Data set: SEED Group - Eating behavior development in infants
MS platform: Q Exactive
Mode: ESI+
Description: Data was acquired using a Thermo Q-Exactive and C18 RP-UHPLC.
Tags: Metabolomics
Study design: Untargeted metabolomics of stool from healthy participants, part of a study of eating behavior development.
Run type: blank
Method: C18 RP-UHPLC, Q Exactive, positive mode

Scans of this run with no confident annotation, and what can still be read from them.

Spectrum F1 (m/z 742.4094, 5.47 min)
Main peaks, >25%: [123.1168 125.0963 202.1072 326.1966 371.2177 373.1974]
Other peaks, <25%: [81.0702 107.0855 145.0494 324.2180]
Low-mass fragments fit 125.0963 C8H13O+, 123.1168 C9H15+, 107.0855 C8H11+, 81.0702 C6H9+. No confident formula. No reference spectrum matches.

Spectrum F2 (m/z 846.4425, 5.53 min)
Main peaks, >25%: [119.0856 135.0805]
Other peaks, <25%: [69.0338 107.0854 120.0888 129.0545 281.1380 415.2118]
Low-mass fragments fit 135.0805 C9H11O+, 119.0856 C9H11+. No confident formula. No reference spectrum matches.

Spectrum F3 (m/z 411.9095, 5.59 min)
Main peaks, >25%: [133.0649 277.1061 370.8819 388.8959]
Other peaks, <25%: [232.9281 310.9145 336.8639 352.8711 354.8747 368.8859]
Reads as inorganic or metal-containing ion.

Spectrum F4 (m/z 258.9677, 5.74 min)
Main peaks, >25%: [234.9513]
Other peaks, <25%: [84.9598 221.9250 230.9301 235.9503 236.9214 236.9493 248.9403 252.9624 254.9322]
Reads as inorganic or metal-containing ion.

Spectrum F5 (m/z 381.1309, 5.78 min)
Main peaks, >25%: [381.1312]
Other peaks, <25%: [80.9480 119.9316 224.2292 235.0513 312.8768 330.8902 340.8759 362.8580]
Ion formula probably C20H22NaO6+.

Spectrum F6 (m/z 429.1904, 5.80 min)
Main peaks, >25%: [133.0648 [C9H9O+]]
Other peaks, <25%: [97.0284 [C5H5O2+] 107.0852 119.0858 [C9H11+] 318.9043 346.8991 364.9124]
Ion formula probably C24H29O7+.

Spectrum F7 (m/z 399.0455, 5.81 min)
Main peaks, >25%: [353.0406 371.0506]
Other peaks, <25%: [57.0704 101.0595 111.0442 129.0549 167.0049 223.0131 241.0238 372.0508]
Losses from the precursor: CO to 371.0506, CH2O2 to 353.0406. Low-mass fragments fit 129.0549 C6H9O3+, 111.0442 C6H7O2+, 57.0704 C4H9+. Candidate ion formulas, none certain: C9H21O13P2+ (score 0.37, explains 67%). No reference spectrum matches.

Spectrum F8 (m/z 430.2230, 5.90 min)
Main peaks, >25%: [119.0856 [C9H11+]]
Other peaks, <25%: [69.0337 [C4H5O+] 90.9767 107.0856 [C8H11+] 120.0887 133.0648 [C9H9O+] 133.1011 [C10H13+] 135.0804 [C9H11O+] 232.9276 279.1224 [C15H19O5+]]
Likely formula C24H28O6 ([M+NH4]+, ion C24H32NO6+).
